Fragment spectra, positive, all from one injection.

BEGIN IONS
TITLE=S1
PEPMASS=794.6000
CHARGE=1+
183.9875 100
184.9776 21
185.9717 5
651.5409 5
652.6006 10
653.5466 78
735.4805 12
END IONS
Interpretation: Tentative composition C46H85NO7P+. RT = 2420 s

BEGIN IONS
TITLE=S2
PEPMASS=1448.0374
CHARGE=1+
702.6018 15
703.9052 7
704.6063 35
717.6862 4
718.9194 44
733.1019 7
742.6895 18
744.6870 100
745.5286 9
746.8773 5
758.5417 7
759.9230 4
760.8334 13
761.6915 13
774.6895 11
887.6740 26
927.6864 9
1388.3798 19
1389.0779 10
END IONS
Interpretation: Tentative composition C82H149N2O14P2+. This ion alone may not settle the call. Much of the strong signal is not assigned to this ion. RT = 2580 s

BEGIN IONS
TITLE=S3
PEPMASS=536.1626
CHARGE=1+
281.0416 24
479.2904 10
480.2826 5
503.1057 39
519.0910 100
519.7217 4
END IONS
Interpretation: Likely siloxane background ion. A better scan would help confirm this. RT = 2523 s

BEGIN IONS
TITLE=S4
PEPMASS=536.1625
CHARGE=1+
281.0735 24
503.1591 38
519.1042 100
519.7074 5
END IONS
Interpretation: Likely siloxane background ion. A better scan would help confirm this. RT = 2461 s

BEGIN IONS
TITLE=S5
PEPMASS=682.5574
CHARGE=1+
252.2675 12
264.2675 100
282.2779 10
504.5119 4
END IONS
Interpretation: Likely the lipid HexCer 34:1;O2 (C40H77NO8, [M+H-H2O]+). RT = 2310 s.
Assigned peaks: 282.2779: C18H36NO+; 264.2675: C18H34N+; 252.2675: C17H34N+

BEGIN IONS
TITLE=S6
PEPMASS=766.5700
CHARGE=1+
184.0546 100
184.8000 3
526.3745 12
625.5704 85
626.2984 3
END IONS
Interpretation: Ion formula C44H81NO7P+; adduct and structure open. A better scan would help confirm this. Much of the strong signal is not assigned to this ion. RT = 2503 s

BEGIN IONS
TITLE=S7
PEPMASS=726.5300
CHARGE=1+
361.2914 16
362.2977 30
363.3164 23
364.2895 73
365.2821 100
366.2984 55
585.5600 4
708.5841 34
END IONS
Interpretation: Tentative composition C41H75NO7P+. What was isolated is the M+2 isotope of that ion. RT = 2557 s

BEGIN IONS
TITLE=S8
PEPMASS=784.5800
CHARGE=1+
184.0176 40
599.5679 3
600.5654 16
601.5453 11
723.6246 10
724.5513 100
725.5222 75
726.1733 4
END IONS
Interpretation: Tentative composition C44H83NO8P+. A better scan would help confirm this. Much of the strong signal is not assigned to this ion. RT = 2583 s

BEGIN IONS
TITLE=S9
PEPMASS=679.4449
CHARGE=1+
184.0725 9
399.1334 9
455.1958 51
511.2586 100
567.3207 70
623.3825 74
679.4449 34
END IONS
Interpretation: C42H64O5P+; most likely C42H63O5P as [M+H]+. No structure assigned. Likely class: Organic phosphoric acids and derivatives. RT = 2462 s.
Assigned peaks: 679.4449: C42H64O5P+ precursor; 623.3825: C38H56O5P+ (loss of C4H8); 567.3207: C34H48O5P+ (loss of C8H16); 511.2586: C30H40O5P+ (loss of C12H24); 455.1958: C26H32O5P+; 399.1334: C22H24O5P+

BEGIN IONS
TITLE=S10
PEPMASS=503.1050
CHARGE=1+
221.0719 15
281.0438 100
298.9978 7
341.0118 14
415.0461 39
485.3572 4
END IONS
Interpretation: Likely siloxane background ion. A better scan would help confirm this. RT = 2489 s

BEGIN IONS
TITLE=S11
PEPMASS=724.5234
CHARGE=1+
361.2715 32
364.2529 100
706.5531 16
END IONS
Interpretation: Ion formula C41H75NO7P+; adduct and structure open. A better scan would help confirm this. RT = 2524 s

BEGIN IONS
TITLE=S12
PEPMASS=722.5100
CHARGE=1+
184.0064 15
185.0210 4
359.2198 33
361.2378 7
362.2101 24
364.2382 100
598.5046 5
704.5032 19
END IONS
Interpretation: C41H73NO7P+; most likely C41H72NO7P as [M+H]+. No structure assigned. A better scan would help confirm this. RT = 2324 s.
Assigned peaks: 362.2101: C24H28NO2+; 359.2198: C22H31O4+; 185.0210: C4H10O6P+

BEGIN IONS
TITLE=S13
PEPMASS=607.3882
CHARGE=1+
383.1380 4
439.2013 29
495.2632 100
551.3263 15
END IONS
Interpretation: C38H56O4P+; most likely C38H55O4P as [M+H]+. No structure assigned. RT = 2405 s.
Structure candidates for C38H55O4P [M+H]+, most likely first: CC(C)(C)c1ccc(OP(=O)(Oc2ccc(C(C)(C)C)cc2C(C)(C)C)Oc2ccc(C(C)(C)C)cc2C(C)(C)C)cc1 (in silico) 16%; (2-tert-butylphenyl) bis(2,4-ditert-butylphenyl) phosphate, CC(C)(C)c1ccc(OP(=O)(Oc2ccccc2C(C)(C)C)Oc2ccc(C(C)(C)C)cc2C(C)(C)C)c(C(C)(C)C)c1 4%; none of these 80%
Assigned peaks: 551.3263: C34H48O4P+ (loss of C4H8); 495.2632: C30H40O4P+ (loss of C8H16); 439.2013: C26H32O4P+ (loss of C12H24); 383.1380: C22H24O4P+

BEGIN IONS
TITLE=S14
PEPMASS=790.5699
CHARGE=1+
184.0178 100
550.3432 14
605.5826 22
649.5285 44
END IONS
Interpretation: Tentative composition C46H81NO7P+. A better scan would help confirm this. Much of the strong signal is not assigned to this ion. RT = 2415 s

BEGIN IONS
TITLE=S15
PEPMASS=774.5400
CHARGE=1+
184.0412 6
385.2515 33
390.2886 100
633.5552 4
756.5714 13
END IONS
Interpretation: Tentative composition C45H77NO7P+. Likely class: Glycerophospholipids. A better scan would help confirm this. RT = 2483 s.
Assigned peaks: 385.2515: C28H33O+

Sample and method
Species: Homo sapiens
MS platform: LTQ Orbitrap Velos
Study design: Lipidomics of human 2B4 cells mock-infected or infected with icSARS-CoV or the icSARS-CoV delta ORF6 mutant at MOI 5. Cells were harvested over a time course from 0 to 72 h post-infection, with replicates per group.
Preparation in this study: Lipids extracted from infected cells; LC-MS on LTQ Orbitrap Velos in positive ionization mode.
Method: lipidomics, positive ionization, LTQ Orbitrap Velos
Strain: 2B4
Dose: MOI 5
Treatment: mock infection
Material: cells
Time: 60 h post-infection
Title: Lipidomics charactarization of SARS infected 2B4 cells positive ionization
